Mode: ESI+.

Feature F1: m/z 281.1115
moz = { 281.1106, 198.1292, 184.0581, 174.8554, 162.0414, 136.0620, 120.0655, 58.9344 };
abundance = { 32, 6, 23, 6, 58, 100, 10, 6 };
Fragments with one fitting formula: 162.0414 C6H4N5O+, 136.0620 C5H6N5+, 120.0655 C4H10NO3+. Retention 47 s.

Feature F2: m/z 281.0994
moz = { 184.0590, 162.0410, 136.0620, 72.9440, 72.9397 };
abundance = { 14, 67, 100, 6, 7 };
label = ["C6H8N4O3+•", "C6H4N5O+", "C5H6N5+", "", ""]
Best ion formula, uncertain: C10H13N6O4+. (p = 0.68). Retention 48 s.
Candidates for C10H12N6O4 [M+H]+, with the chance of each: 3-hydroxy-2-(7H-purin-6-ylcarbamoylamino)butanoic acid, CC(O)C(NC(=O)Nc1ncnc2nc[nH]c12)C(=O)O: 12%; 3-hydroxy-2-(7H-purin-2-ylcarbamoylamino)butanoic acid, CC(O)C(NC(=O)Nc1ncc2[nH]cnc2n1)C(=O)O: 4%; other: 84%

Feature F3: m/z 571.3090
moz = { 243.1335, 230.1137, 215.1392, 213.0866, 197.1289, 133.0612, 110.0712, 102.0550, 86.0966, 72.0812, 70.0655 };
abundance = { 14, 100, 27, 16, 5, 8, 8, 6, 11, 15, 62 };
Formula candidates: C25H43N6O9+, score 0.23. Fragments with one fitting formula: 110.0712 C5H8N3+, 102.0550 C4H8NO2+, 86.0966 C5H12N+, 72.0812 C4H10N+, 70.0655 C4H8N+. Retention 131 s.

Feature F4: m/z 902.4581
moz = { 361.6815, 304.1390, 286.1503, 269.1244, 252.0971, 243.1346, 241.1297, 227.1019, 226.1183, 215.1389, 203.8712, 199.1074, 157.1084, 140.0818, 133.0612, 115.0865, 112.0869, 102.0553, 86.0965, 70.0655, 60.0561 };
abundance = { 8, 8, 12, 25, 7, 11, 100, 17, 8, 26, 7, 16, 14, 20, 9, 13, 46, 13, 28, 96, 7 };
Fragments with one fitting formula: 157.1084 C6H13N4O+, 140.0818 C6H10N3O+, 115.0865 C5H11N2O+, 112.0869 C5H10N3+, 102.0553 C4H8NO2+, 86.0965 C5H12N+, 70.0655 C4H8N+. Retention 139 s.

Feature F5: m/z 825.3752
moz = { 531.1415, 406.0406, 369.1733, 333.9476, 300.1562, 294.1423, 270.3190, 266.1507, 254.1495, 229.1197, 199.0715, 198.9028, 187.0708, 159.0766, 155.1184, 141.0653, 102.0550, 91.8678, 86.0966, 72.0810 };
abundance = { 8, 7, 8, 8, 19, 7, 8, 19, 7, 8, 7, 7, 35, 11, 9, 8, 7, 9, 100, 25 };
Fragments with one fitting formula: 159.0766 C6H11N2O3+, 155.1184 C8H15N2O+, 102.0550 C4H8NO2+, 86.0966 C5H12N+, 72.0810 C4H10N+. Retention 167 s.

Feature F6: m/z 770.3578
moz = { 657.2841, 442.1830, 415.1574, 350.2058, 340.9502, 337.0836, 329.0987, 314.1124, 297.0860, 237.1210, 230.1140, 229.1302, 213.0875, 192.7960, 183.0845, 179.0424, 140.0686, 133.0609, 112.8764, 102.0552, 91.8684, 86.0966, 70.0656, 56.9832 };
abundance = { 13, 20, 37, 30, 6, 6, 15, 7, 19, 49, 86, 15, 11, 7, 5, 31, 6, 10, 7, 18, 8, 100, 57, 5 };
label = ["C28H43N5O13+•", "", "", "", "", "", "", "", "C14H11N5O3+•", "", "C9H16N3O4+", "C9H17N4O3+", "C9H13N2O4+", "", "", "", "", "C4H9N2O3+", "", "C4H8NO2+", "", "C5H12N+", "C4H8N+", ""]
C33H52N7O14+; most likely C33H51N7O14 as [M+H]+. No structure assigned. (p = 0.88). Retention 178 s.

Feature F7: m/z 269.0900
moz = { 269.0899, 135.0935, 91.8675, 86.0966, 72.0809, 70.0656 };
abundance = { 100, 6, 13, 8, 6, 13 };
C13H14N2NaO3+; most likely C13H14N2O3 as [M+Na]+. No structure assigned. Retention 178 s.

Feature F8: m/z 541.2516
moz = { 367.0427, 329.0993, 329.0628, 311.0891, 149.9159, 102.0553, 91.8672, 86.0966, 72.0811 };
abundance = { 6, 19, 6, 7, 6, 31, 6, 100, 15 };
Fragments with one fitting formula: 102.0553 C4H8NO2+, 86.0966 C5H12N+, 72.0811 C4H10N+. Retention 185 s.

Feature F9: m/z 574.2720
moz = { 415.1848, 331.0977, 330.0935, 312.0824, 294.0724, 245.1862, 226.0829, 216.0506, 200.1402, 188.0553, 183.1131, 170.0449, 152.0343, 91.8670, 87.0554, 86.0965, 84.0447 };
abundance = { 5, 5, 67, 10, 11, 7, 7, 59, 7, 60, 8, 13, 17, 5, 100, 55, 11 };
Formula candidates: C24H40N5O11+, score 0.47. Fragments with one fitting formula: 170.0449 C7H8NO4+, 87.0554 C3H7N2O+, 86.0965 C5H12N+, 84.0447 C4H6NO+. Retention 196 s.

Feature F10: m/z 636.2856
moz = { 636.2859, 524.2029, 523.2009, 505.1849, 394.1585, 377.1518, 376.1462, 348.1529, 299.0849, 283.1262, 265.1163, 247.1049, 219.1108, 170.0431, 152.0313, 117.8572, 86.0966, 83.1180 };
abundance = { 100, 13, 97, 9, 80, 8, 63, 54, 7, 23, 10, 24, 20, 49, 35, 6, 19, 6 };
label = ["precursor", "", "C21H32N4NaO10+", "", "", "", "C13H22N5O8+", "", "", "", "C11H18N2NaO4+", "", "C10H16N2NaO2+", "", "", "", "C5H12N+", ""]
C27H43N5NaO11+; most likely C27H43N5O11 as [M+Na]+. No structure assigned. This ion alone may not settle the call. (p = 0.78). Retention 202 s.

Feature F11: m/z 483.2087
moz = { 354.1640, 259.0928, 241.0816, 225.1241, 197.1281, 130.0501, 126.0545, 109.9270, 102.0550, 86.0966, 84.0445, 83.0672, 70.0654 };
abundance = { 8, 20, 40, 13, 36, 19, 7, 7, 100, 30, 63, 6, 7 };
Formula candidates: C21H31N4O9+, score 0.14. Fragments with one fitting formula: 130.0501 C5H8NO3+, 102.0550 C4H8NO2+, 86.0966 C5H12N+, 84.0445 C4H6NO+, 70.0654 C4H8N+. Retention 202 s.

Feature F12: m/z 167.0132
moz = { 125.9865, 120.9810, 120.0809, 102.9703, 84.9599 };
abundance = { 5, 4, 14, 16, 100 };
Likely calcium adduct ion: CaC5H7N2O2+. (p = 0.86). Retention 230 s.

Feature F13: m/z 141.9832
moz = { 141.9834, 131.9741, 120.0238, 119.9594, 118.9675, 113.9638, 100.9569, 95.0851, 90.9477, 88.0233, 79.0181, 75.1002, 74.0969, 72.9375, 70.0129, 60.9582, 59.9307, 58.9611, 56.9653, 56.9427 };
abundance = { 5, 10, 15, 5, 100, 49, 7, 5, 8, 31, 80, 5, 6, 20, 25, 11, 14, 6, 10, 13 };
Fragments with one fitting formula: 79.0181 C5H3O+. Retention 394 s.

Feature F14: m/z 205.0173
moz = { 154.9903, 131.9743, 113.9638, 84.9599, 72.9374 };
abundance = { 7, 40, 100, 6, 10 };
Reads as inorganic or metal-containing ion. (p = 0.80). Retention 720 s.

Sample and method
Source: Pseudomonas psychrophila
MS platform: Q Exactive
Preparation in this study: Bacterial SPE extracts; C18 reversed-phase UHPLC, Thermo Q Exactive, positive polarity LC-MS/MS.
Method: C18 RP, positive, Q Exactive
Data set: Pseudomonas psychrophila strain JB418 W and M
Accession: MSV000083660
